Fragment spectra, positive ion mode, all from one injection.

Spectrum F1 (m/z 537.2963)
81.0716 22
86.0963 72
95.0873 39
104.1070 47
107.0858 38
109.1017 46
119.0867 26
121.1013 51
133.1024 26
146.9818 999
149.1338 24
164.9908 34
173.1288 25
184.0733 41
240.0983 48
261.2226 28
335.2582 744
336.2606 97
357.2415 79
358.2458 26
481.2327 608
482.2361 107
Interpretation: Precursor loses C4H8 to 481.2327. Fragments with one fitting formula: 121.1013 C9H13+, 86.0963 C5H12N+. Formula: undetermined. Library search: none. Retention time: 6.4 min.

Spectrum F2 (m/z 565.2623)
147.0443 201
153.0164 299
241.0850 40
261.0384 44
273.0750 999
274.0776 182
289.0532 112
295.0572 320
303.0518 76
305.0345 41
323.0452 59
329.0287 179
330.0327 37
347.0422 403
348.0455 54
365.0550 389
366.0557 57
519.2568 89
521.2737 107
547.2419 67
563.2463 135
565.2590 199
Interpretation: Ion C27H42NaO11+, likely [M+Na]+ of C27H42O11; structure open. Another ion of the same compound would help confirm this. Retention time: 4.8 min.
Fragment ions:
  147.0443 = C9H7O2+
  153.0164 = C5H6NaO4+
  241.0850 = C15H13O3+
  261.0384 = C13H9O6+
  273.0750 = C15H13O5+
  289.0532 = C9H14NaO9+
  519.2568 = C26H40NaO9+ (CH2O2 lost)
  521.2737 = C26H42NaO9+ (CO2 lost)
  565.2590 = C27H42NaO11+ precursor

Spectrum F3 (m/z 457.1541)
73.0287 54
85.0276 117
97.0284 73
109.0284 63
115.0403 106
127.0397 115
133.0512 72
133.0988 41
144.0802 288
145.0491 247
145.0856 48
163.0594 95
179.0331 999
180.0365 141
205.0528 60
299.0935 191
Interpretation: Fragments with one fitting formula: 144.0802 C10H10N+, 109.0284 C6H5O2+, 97.0284 C5H5O2+, 85.0276 C4H5O2+, 73.0287 C3H5O2+. Formula: undetermined. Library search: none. Retention time: 5.0 min.

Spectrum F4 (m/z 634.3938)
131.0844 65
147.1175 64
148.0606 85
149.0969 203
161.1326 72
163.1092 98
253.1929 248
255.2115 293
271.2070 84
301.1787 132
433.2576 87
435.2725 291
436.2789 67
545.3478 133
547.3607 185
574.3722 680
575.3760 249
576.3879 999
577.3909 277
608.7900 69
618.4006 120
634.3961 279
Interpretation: Ion C35H56NO9+, likely [M+H]+ of C35H55NO9; structure open. Retention time: 4.5 min.
Fragment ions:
  131.0844 = C10H11+
  147.1175 = C11H15+
  148.0606 = C5H10NO4+
  161.1326 = C12H17+
  255.2115 = C19H27+
  301.1787 = C19H25O3+
  433.2576 = C25H37O6+
  435.2725 = C25H39O6+
  545.3478 = C32H49O7+ (C3H7NO2 lost)
  547.3607 = C32H51O7+ (C3H5NO2 lost)
  574.3722 = C33H52NO7+ (C2H4O2 lost)
  576.3879 = C33H54NO7+ (C2H2O2 lost)
  634.3961 = C35H56NO9+ precursor
Ranked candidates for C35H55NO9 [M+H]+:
  CC(=O)OC1CC(C)CNC12OC1CC3C4CC=C5CC(OC6OC(CO)C(O)C(O)C6O)CCC5(C)C4CCC3(C)C1C2C (in silico): 0.15
  something else: 0.85

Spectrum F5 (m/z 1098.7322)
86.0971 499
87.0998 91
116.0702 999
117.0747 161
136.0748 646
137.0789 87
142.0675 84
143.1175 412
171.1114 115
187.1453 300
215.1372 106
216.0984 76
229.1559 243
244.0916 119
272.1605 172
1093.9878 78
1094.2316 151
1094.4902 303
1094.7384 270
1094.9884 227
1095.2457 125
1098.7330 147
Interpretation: Fragments with one fitting formula: 116.0702 C5H10NO2+. Formula: undetermined. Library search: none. Retention time: 5.3 min.

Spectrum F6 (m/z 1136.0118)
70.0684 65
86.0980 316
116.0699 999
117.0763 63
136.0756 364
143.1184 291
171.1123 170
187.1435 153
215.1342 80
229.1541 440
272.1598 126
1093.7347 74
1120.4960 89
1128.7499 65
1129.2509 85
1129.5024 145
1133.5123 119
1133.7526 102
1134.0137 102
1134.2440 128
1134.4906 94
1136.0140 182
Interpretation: Fragments with one fitting formula: 143.1184 C7H15N2O+, 136.0756 C8H10NO+, 116.0699 C5H10NO2+. Often a marker: 136.0756 (tyrosine immonium); isomers are possible. Formula: undetermined. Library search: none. Retention time: 5.2 min.

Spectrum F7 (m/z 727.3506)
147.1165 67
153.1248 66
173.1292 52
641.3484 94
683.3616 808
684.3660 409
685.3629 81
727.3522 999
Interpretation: Precursor loses CO2 to 683.3616, C3H2O3 to 641.3484. Fragments with one fitting formula: 147.1165 C11H15+. Formula: undetermined. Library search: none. Retention time: 5.4 min.

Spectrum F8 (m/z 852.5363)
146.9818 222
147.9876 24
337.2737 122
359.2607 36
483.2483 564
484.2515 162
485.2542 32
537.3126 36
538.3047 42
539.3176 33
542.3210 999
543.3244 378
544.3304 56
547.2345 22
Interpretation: Ion formula probably C44H80NNaO11P+. Retention time: 6.7 min.
Fragment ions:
  146.9818 = C2H5NaO4P+
  337.2737 = C21H37O3+

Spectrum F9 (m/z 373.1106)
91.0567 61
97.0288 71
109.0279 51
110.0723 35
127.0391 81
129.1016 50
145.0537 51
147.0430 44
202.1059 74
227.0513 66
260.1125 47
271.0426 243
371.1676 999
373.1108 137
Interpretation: Fragments with one fitting formula: 127.0391 C6H7O3+, 97.0288 C5H5O2+. Formula: undetermined. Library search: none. Retention time: 3.5 min.

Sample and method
Source given for the study: food metagenome
Mass spectrometer: maXis
Study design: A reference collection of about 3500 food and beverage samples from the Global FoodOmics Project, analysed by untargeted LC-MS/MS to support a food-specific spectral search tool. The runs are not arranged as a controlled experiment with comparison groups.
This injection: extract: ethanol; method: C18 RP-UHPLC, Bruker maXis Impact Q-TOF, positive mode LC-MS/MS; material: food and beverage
Title: Global Foodomics dataset 3500
